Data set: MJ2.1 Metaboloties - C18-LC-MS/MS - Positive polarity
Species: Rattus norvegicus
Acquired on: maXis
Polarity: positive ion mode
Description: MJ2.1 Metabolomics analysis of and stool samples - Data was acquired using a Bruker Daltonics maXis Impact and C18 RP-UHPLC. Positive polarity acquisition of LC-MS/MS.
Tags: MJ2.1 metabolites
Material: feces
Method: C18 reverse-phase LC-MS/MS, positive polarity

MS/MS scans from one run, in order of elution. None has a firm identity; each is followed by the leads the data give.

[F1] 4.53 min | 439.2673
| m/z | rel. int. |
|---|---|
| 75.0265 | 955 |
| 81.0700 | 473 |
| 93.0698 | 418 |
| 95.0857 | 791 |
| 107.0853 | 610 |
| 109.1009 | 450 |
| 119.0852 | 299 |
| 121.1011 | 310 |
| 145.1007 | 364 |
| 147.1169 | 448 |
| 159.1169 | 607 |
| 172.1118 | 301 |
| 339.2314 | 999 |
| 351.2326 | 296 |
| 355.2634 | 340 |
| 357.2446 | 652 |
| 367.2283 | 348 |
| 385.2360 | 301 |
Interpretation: Mass differences fit 3 H2O to 385.2360. By mass alone: 172.1118 C12H14N+, 159.1169 C12H15+, 147.1169 C11H15+, 145.1007 C11H13+, 121.1011 C9H13+, 119.0852 C9H11+, 109.1009 C8H13+, 107.0853 C8H11+, 95.0857 C7H11+, 93.0698 C7H9+, 81.0700 C6H9+.

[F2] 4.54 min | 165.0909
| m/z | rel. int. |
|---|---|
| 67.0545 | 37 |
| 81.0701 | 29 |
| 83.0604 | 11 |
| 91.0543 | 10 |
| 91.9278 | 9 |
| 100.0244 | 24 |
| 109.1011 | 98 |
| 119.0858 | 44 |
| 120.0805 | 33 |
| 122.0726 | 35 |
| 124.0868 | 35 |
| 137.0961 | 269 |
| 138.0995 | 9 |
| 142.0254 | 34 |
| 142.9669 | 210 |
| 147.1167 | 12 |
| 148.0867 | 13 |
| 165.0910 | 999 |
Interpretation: Mass differences fit CO to 137.0961, CH2O2 to 119.0858. By mass alone: 124.0868 C6H10N3+, 120.0805 C8H10N+, 119.0858 C9H11+, 109.1011 C8H13+, 81.0701 C6H9+, 67.0545 C5H7+.

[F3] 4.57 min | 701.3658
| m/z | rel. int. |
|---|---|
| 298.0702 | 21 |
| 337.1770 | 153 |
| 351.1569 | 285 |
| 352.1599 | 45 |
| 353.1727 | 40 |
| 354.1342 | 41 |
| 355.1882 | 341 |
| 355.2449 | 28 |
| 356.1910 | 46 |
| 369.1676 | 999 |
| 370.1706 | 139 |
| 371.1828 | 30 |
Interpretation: Best ion formula, uncertain: C40H54NaO9+.
Annotated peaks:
- 369.1676: C20H26NaO5+
- 355.1882: C20H28NaO4+
- 351.1569: C20H24NaO4+
- 337.1770: C20H26NaO3+
